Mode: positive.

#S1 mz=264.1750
70.0656:14[C4H8N+] 91.0544:76[C7H7+ benzyl/tropylium] 92.0578:7 105.0701:76[C8H9+] 117.0700:52[C9H9+] 128.9538:13 155.0858:17[C12H11+] 179.0863:6[C14H11+ loss of C5H11N] 191.0857:25[C15H11+ loss of C4H11N] 205.1017:9[C16H13+ loss of C3H9N] 218.1092:12[C17H14+•] 233.1328:84[C18H17+ loss of CH5N] 234.1363:18 264.1751:100[C19H22N+ precursor]
Result: Likely Nortriptyline, CNCCC=C1c2ccccc2CCc2ccccc21 (C19H21N, [M+H]+). Likely class: Dibenzocycloheptenes. RT = 3.6 min.
Chance of each structure for C19H21N [M+H]+: Nortriptyline, CNCCC=C1c2ccccc2CCc2ccccc21, p=0.74 | other, p=0.26

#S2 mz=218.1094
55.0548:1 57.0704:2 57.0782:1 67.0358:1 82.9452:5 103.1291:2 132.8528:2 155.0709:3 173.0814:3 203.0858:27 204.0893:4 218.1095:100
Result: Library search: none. Candidate ion formulas, none certain: C12H13FN3+, score 0.13. RT = 3.6 min

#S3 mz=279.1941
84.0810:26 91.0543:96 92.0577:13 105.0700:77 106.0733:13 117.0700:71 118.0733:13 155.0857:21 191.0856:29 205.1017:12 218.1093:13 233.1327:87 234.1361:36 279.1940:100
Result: Ion formula probably C20H24N+. What was isolated is the M+1 isotope of that ion. RT = 3.6 min

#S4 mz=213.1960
69.0703:30[C5H9+] 73.0400:84[C2H5N2O+] 81.0701:45[C6H9+] 83.0858:34[C6H11+] 85.0651:20[C5H9O+] 95.0857:96[C7H11+] 97.0651:20[C6H9O+] 97.1013:26[C7H13+] 109.1015:21[C8H13+] 133.1014:17 161.1328:41 170.1907:32[C11H24N+ loss of HNCO] 179.1431:28 213.1965:100[C12H25N2O+ precursor]
Result: Likely formula C12H24N2O ([M+H]+, ion C12H25N2O+). RT = 3.7 min.
Chance of each structure for C12H24N2O [M+H]+: C=CCCCCCCCCCNC(N)=O (in silico), p=0.20 | other, p=0.80

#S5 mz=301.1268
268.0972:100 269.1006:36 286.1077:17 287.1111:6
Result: Likely formula C17H17NO4 ([M+H]+, ion C17H18NO4+). What was isolated is the M+1 isotope of that ion. RT = 4.2 min

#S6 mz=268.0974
57.0704:1 69.0703:3 73.0287:2[C3H5O2+] 73.0401:4 83.0858:2 95.0856:2 97.1013:2 105.0337:2[C7H5O+] 109.1014:2 121.1014:2 163.0751:2[C10H11O2+] 184.1125:4[C13H14N+ loss of C3O3] 212.1075:14[C14H14NO+ loss of C2O2] 268.0973:100[C16H14NO3+ precursor]
Result: Ion formula probably C16H14NO3+. RT = 4.5 min.
Chance of each structure for C16H15NO4 [M+H-H2O]+: Coumarin 343, O=C(O)c1cc2cc3c4c(c2oc1=O)CCCN4CCC3, p=0.30 | other, p=0.70

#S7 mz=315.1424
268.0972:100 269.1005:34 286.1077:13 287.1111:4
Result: Likely Coumarin 314, CCOC(=O)c1cc2cc3c4c(c2oc1=O)CCCN4CCC3 (C18H19NO4, [M+H]+). Likely class: Coumarins and derivatives. What was isolated is the M+1 isotope of that ion. RT = 4.5 min

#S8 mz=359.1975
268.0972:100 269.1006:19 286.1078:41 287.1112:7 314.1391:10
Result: Ion formula probably C20H27N2O4+. Some main peaks are unassigned, so the spectrum may be mixed. RT = 4.5 min

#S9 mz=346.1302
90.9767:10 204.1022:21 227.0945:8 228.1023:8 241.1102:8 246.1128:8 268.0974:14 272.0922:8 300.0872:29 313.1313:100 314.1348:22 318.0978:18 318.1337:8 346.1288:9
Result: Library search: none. Candidate ion formulas, none certain: C18H20NO6+, score 0.26. Neutral losses: C2H4 to 318.0978, C2H6O to 300.0872. RT = 4.5 min

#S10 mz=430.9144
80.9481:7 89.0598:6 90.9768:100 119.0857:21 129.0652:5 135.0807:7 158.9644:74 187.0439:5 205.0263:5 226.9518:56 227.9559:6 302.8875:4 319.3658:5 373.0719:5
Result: Likely salt cluster ion: C6H6O12Na7+. RT = 5.1 min

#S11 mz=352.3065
57.0705:22[C4H9+] 71.0860:22[C5H11+] 80.9481:29 85.1014:29[C6H13+] 89.0599:100 90.9768:34 133.0862:40 148.9936:17 151.0966:8[C6H15O4+] 158.9644:15 177.1125:8 195.1230:29[C8H19O5+] 335.2790:26[C18H39O5+ loss of NH3] 336.2827:7
Result: [M+NH4]+ of C18H38O5; a weak lead is 2-[2-[2-(2-decoxyethoxy)ethoxy]ethoxy]ethanol, CCCCCCCCCCOCCOCCOCCOCCO or something close to it. RT = 5.3 min.
Chance of each structure for C18H38O5 [M+NH4]+: 2-[2-[2-(2-decoxyethoxy)ethoxy]ethoxy]ethanol, CCCCCCCCCCOCCOCCOCCOCCO, p=0.61 | 2-[2-[2-[2-(8-methylnonoxy)ethoxy]ethoxy]ethoxy]ethanol, CC(C)CCCCCCCOCCOCCOCCOCCO, p=0.07 | other, p=0.32

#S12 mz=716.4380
59.0497:8[C3H7O+] 87.0443:8[C4H7O2+] 89.0599:56 103.0755:4[C5H11O2+] 105.0700:100[C8H9+] 106.0735:6 121.0650:10[C8H9O+] 133.0862:37 147.0807:7[C10H11O+] 177.1123:8 225.1279:17[C16H17O+] 269.1548:5[C18H21O2+]
Result: Ion formula probably C40H62NO10+. RT = 5.4 min

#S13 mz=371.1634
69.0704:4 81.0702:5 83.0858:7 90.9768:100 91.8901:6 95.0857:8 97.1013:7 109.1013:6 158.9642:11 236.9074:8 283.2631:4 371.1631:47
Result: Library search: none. No confident formula. By mass alone: 109.1013 C8H13+, 97.1013 C7H13+, 95.0857 C7H11+, 83.0858 C6H11+, 81.0702 C6H9+. RT = 5.5 min

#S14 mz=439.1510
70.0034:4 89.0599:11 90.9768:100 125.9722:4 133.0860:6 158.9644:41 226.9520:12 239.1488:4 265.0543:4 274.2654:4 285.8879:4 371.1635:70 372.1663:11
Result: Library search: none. No confident formula. By mass alone: 133.0860 C6H13O3+, 89.0599 C4H9O2+. RT = 5.5 min

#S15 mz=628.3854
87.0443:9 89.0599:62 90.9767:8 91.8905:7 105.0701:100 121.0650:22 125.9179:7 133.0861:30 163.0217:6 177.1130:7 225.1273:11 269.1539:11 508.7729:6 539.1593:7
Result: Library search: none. No confident formula. By mass alone: 133.0861 C6H13O3+, 121.0650 C8H9O+, 105.0701 C8H9+, 89.0599 C4H9O2+, 87.0443 C4H7O2+. RT = 5.5 min

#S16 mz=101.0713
59.0609:100[C2H7N2+ loss of C2H2O] 60.0449:10[C2H6NO+ loss of C2H3N] 74.0968:5 101.0712:6[C4H9N2O+ precursor]
Result: Likely formula C4H8N2O ([M+H]+, ion C4H9N2O+). RT = 6.7 min.
Chance of each structure for C4H8N2O [M+H]+: N-(1-aminoethenyl)acetamide, C=C(N)NC(C)=O, p=0.19 | N-(methyliminomethyl)acetamide, CN=CNC(C)=O, p=0.07 | other, p=0.74

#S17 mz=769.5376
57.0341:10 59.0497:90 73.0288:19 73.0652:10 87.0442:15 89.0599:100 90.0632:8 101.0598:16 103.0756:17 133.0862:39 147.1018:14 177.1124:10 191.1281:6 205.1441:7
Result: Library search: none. No confident formula. By mass alone: 147.1018 C7H15O3+, 133.0862 C6H13O3+, 103.0756 C5H11O2+, 101.0598 C5H9O2+, 89.0599 C4H9O2+, 87.0442 C4H7O2+, 73.0652 C4H9O+, 73.0288 C3H5O2+, 59.0497 C3H7O+, 57.0341 C3H5O+. RT = 7.0 min

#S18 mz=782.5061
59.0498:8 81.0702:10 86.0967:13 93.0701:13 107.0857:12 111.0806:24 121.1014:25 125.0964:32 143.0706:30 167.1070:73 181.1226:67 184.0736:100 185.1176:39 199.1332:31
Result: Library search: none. No confident formula. By mass alone: 167.1070 C10H15O2+, 143.0706 C7H11O3+, 125.0964 C8H13O+, 121.1014 C9H13+, 111.0806 C7H11O+, 107.0857 C8H11+, 93.0701 C7H9+, 86.0967 C5H12N+, 81.0702 C6H9+, 59.0498 C3H7O+. RT = 7.3 min

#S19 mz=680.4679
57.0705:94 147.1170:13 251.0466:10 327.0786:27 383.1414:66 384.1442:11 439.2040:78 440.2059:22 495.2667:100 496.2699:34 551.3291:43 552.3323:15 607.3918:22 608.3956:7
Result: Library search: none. No confident formula. By mass alone: 147.1170 C11H15+, 57.0705 C4H9+. RT = 7.5 min

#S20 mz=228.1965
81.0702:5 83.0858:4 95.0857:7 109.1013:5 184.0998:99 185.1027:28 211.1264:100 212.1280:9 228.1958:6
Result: The ion is C13H26NO2+. A better scan would help confirm this. Some main peaks are unassigned, so the spectrum may be mixed. RT = 8.1 min

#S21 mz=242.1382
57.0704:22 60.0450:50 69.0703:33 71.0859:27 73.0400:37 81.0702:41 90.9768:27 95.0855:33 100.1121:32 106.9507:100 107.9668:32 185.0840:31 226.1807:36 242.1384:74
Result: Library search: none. No confident formula. By mass alone: 100.1121 C6H14N+, 95.0855 C7H11+, 81.0702 C6H9+, 71.0859 C5H11+, 69.0703 C5H9+, 60.0450 C2H6NO+, 57.0704 C4H9+. RT = 8.2 min

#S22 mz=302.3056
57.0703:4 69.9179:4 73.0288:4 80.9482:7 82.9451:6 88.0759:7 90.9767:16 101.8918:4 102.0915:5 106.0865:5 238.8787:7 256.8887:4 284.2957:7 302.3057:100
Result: Ion formula probably C18H40NO2+. RT = 8.2 min

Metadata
Instrument: Q Exactive
Preparation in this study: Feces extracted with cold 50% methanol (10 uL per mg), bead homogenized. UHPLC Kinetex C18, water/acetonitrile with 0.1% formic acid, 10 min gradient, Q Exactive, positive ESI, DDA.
This injection: run type: pooled QC; method: C18 positive mode DDA Q Exactive
Title: Maternal Infant Mouse Antibiotics
MassIVE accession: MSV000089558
